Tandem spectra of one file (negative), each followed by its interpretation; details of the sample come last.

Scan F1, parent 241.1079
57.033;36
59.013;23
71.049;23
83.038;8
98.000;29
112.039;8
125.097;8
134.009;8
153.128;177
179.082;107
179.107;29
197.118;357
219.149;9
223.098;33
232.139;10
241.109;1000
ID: Mass differences fit CO2 to 197.118. Tentative composition C12H17O5-. The call may need more than this one scan. Retention 6.5 min.

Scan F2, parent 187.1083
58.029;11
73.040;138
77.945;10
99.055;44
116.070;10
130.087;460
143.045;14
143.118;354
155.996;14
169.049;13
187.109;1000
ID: Mass differences fit CO2 to 143.118. Tentative composition C8H15N2O3-. The call may need more than this one scan. Retention 6.6 min.
Ranked candidates for C8H16N2O3 [M-H]-: 3-(3-acetamidopropylamino)propanoic acid, CC(=O)NCCCNCCC(=O)O (28%); N-alpha-acetyllysine, CC(=O)NC(CCCCN)C(=O)O (4%); something else (68%)

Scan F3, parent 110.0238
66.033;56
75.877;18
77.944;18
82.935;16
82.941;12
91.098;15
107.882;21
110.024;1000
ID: Likely inorganic or metal-containing ion. Retention 6.9 min.

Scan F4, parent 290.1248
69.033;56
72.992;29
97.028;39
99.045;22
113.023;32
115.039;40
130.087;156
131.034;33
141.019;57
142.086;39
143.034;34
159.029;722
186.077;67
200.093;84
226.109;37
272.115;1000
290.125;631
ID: Mass differences fit H2O to 272.115. Fragments: 272.115 C12H18NO6-, 200.093 C9H14NO4-, 159.029 C6H7O5-. Tentative composition C12H20NO7-. Retention 7.4 min.

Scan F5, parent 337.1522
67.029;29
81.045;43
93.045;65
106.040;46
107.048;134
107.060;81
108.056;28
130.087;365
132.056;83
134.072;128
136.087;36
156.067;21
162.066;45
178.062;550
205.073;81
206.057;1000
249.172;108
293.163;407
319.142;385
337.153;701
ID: Mass differences fit H2O to 319.142, CO2 to 293.163, C8H13NO5 to 134.072. Tentative formulas, best first: C15H21N4O5- 0.86. If right, neutral C15H22N4O5, [M-H]-. If C15H21N4O5-: fragments: 319.142 C15H19N4O4-, 293.163 C14H21N4O3-, 206.057 C9H8N3O3-, 178.062 C8H8N3O2-. Retention 7.7 min.

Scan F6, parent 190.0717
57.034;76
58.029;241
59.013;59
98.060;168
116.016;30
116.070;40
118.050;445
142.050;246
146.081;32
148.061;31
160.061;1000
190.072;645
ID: Mass differences fit CH2O to 160.061, C5H8O4 to 58.029. Retention 7.8 min.

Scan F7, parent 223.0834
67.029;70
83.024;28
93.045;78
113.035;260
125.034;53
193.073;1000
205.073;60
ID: Mass differences fit CH2O to 193.073. Tentative formulas, best first: C9H11N4O3- 0.38. Retention 7.9 min.

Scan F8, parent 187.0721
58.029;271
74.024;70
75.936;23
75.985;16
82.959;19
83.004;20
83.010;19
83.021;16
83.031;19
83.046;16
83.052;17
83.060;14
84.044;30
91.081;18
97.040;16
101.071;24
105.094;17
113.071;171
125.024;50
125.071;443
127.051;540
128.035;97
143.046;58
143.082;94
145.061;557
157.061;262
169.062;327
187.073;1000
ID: Mass differences fit H2O to 169.062, C2H2O to 145.061, C2H4O2 to 127.051, C5H7NO3 to 58.029. The ion is C7H11N2O4-. Retention 8.0 min.

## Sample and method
Sample origin: Homo sapiens
Instrument: Thermo Q Exactive HF hybrid Orbitrap
Preparation in this study: Stool polar metabolite extraction at 10 mg/mL; HILIC (SeQuant ZIC-pHILIC) LC-MS/MS on Thermo Q Exactive HF with data-dependent acquisition.
Material: feces
Clinical group: not peanut allergic (tolerant)
Time: infancy
Sample: allergic infant: Tolerant infant; chromatography: HILIC; SeQuant ZIC-pHILIC (150 x 2.1 mm,5um)
Dataset: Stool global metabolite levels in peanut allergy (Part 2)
